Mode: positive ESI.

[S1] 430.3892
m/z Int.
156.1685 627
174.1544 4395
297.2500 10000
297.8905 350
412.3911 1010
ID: Ion formula C25H52NO4+; adduct and structure open. A better scan would help confirm this. Much of the strong signal is not assigned to this ion. Elutes at 745 s.

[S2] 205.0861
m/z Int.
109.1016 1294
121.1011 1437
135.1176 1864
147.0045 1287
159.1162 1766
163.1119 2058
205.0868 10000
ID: Ion formula probably C12H13O3+. A better scan would help confirm this. Elutes at 748 s.

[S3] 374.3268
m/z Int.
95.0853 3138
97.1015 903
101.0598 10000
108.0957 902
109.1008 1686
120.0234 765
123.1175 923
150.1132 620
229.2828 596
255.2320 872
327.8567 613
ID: Ion C21H44NO4+, likely [M+NH4]+ of C21H40O4; structure open. Elutes at 740 s.
Fragment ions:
  255.2320 C16H31O2+
  150.1132 C6H16NO3+
  123.1175 C9H15+
  109.1008 C8H13+
  101.0598 C5H9O2+
  97.1015 C7H13+
  95.0853 C7H11+

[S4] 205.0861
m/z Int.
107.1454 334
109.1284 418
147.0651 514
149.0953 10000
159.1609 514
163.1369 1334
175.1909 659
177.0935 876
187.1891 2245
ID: Ion formula probably C12H13O3+. Elutes at 748 s.
Fragment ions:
  149.0953 C10H13O+
Chance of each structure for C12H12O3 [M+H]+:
  4-ethyl-7-methoxycoumarin, CCc1cc(=O)oc2cc(OC)ccc12: 34%
  6-methoxy-2,3-dimethyl-1-benzofuran-5-carbaldehyde, COc1cc2oc(C)c(C)c2cc1C=O: 4%
  6-methoxy-4,7-dimethylchromen-2-one, COc1cc2c(C)cc(=O)oc2cc1C: 3%
  not listed: 59%

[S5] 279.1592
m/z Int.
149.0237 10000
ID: Ion C16H23O4+, likely [M+H]+ of C16H22O4; structure open. Elutes at 764 s.
Fragment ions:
  149.0237 C8H5O3+
Chance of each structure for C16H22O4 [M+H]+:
  Diisobutyl phthalate, CC(C)COC(=O)c1ccccc1C(=O)OCC(C)C: 30%
  Octyl hydrogen phthalate, CCCCCCCCOC(=O)c1ccccc1C(=O)O: 5%
  Dibutyl phthalate, CCCCOC(=O)c1ccccc1C(=O)OCCCC: 5%
  not listed: 60%

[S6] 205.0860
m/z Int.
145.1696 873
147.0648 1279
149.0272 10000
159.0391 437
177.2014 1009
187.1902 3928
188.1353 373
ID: Ion formula probably C12H13O3+. A better scan would help confirm this. Much of the strong signal is not assigned to this ion. Elutes at 737 s.

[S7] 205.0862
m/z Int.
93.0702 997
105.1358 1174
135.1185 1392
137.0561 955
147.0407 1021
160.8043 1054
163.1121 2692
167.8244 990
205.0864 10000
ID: Ion formula probably C12H13O3+. A better scan would help confirm this. Elutes at 757 s.

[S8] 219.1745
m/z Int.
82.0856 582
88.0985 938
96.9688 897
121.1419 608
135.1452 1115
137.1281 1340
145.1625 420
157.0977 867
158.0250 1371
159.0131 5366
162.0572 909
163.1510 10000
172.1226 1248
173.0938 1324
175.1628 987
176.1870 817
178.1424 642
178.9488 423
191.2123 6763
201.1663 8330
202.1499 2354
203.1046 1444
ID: Ion formula probably C15H23O+. A better scan would help confirm this. Much of the strong signal is not assigned to this ion. Elutes at 758 s.

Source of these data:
Mass spectrometer: LTQ Velos ETD
Run type: pooled QC
Method: lipidomics LC-MS/MS positive mode
Title: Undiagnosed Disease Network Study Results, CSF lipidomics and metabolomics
